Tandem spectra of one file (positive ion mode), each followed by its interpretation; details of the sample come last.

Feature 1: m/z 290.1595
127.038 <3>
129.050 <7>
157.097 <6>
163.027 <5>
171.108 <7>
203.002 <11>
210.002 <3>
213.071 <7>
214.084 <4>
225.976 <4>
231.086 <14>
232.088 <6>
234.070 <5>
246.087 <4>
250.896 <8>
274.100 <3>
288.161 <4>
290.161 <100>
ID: Best ion formula, uncertain: C13H24NO6+. This scan alone may not settle the call. Elutes at 58 s.

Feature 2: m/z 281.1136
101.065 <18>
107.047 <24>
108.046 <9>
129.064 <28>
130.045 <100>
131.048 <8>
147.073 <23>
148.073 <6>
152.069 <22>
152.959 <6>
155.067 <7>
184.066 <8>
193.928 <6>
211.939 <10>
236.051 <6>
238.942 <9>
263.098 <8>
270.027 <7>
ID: Likely formula C13H16N2O5 ([M+H]+, ion C13H17N2O5+). Some main peaks are unassigned, so the spectrum may be mixed. Elutes at 56 s.

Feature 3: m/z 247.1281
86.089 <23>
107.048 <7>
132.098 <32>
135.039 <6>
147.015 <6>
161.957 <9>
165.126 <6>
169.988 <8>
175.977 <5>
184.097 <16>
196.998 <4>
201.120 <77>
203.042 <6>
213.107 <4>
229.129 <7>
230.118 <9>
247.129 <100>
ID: Ion formula C10H19N2O5+; adduct and structure open. This scan alone may not settle the call. Elutes at 64 s.

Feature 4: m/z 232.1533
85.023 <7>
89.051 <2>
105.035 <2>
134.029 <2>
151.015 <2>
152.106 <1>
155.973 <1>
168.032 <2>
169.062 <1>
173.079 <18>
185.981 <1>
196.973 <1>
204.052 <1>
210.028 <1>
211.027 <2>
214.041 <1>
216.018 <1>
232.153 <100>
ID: Best ion formula, uncertain: C11H22NO4+. (p = 0.51). Elutes at 57 s.
Assigned peaks: 232.153: C11H22NO4+ (precursor); 173.079: C8H13O4+ (loss of C3H9N); 152.106: C9H14NO+ (loss of C2H8O3)

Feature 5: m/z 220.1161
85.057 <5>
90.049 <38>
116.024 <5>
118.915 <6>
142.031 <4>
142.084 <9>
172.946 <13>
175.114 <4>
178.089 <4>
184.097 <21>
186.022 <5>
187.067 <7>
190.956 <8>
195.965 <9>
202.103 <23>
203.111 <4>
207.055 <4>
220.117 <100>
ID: Ion formula C9H18NO5+; adduct and structure open. This scan alone may not settle the call. Elutes at 56 s.

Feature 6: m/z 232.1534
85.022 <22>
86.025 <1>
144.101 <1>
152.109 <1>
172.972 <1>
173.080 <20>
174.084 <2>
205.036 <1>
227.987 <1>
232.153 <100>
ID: Ion formula C11H22NO4+; adduct and structure open. Elutes at 59 s.

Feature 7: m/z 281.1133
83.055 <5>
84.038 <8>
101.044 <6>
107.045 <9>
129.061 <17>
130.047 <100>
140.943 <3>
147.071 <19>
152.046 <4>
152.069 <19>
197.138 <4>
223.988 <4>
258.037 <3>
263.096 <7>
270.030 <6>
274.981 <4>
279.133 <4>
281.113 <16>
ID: Ion formula C13H17N2O5+; adduct and structure open. This scan alone may not settle the call. Some main peaks are unassigned, so the spectrum may be mixed. Elutes at 54 s.

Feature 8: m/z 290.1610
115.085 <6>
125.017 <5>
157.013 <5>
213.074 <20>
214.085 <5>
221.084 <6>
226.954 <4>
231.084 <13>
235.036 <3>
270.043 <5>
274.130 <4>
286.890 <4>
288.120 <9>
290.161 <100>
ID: Ion formula C13H24NO6+; adduct and structure open. This scan alone may not settle the call. Elutes at 52 s.

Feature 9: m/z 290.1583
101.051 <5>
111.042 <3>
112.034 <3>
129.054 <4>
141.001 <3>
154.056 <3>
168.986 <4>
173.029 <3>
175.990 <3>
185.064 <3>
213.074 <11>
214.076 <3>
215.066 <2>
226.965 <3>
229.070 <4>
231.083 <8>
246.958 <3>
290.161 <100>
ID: Ion formula C13H24NO6+; adduct and structure open. This scan alone may not settle the call. Elutes at 50 s.

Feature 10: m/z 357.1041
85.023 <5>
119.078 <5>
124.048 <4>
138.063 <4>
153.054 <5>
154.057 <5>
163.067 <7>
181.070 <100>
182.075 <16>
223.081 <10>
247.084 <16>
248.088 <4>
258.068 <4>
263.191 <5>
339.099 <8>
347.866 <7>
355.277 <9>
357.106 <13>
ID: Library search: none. Ranked ion formulas (unconfirmed): C16H16F3N2O4+ (74% of fragment height). Losses from the precursor: C6H8O6 to 181.070. Elutes at 58 s.

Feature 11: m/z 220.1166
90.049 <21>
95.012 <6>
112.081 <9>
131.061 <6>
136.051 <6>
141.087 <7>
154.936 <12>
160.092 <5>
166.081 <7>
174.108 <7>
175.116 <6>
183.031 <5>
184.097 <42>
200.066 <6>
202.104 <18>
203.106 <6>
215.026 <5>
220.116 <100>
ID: Best ion formula, uncertain: C9H18NO5+. Elutes at 54 s.

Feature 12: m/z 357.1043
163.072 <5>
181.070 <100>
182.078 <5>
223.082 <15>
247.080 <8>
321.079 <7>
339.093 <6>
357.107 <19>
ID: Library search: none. Ranked ion formulas (unconfirmed): C13H17N4O8+ (89% of fragment height). The first would be C13H16N4O8 as [M+H]+. Assuming C13H17N4O8+: fragment formulas: 339.093 C13H15N4O7+, 321.079 C13H13N4O6+, 163.072 C5H11N2O4+. Losses from the precursor: C6H8O6 to 181.070. Elutes at 56 s.

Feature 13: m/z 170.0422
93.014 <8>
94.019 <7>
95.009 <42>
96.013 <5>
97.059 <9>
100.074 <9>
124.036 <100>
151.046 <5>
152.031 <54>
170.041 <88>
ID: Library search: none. Ranked ion formulas (unconfirmed): C5H9NNaO4+ (60% of fragment height). Losses from the precursor: H2O to 152.031, CH2O2 to 124.036, C2H5NO2 to 95.009. Elutes at 46 s.

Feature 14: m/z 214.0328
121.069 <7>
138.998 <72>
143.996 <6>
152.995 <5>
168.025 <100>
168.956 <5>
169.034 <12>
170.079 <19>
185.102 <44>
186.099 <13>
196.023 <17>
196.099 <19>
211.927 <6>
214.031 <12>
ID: Ion formula C8H8NO6+; adduct and structure open. This scan alone may not settle the call. Some main peaks are unassigned, so the spectrum may be mixed. Elutes at 45 s.

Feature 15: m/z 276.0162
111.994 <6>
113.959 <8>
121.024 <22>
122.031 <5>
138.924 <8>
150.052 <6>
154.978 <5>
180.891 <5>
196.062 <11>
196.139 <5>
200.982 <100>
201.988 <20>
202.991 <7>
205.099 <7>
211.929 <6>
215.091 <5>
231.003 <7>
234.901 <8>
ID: Best ion formula, uncertain: C9H10NO7S+. (p = 0.79). Elutes at 46 s.
Assigned peaks: 200.982: C7H5O5S+ (loss of C2H5NO2)

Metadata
Organism: Homo sapiens
Instrument: maXis
Study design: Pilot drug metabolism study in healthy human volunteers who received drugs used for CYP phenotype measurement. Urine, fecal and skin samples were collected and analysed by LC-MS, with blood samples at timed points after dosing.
Material: urine
Clinical group: healthy
Dataset: DrugMetabolism
MassIVE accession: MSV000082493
